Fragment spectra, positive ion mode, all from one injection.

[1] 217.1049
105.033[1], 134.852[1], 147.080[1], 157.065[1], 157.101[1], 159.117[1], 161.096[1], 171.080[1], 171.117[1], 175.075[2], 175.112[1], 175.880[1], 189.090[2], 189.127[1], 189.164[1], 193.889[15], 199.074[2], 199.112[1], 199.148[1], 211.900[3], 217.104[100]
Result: By mass alone: 171.117 C13H15+, 159.117 C12H15+. RT = 0.7 min

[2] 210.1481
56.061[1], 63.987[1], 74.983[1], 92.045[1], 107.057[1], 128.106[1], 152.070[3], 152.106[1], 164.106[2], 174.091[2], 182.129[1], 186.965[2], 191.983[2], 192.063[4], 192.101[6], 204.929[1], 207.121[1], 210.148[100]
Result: C12H20NO2+; most likely C12H19NO2 as [M+H]+. No structure assigned. RT = 1.0 min

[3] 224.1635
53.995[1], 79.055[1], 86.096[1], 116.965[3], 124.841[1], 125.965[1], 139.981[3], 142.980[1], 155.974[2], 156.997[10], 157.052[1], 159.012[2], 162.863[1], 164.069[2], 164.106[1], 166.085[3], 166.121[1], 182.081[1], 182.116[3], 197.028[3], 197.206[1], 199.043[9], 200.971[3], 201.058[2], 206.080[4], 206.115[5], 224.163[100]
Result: Tentative composition C13H22NO2+. RT = 1.2 min

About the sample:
Source given for the study: environmental samples
Acquired on: LTQ Orbitrap Elite
Study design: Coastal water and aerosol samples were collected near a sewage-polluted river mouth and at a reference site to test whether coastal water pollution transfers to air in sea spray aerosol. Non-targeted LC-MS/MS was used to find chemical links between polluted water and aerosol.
Material: sea spray aerosol on filter
Data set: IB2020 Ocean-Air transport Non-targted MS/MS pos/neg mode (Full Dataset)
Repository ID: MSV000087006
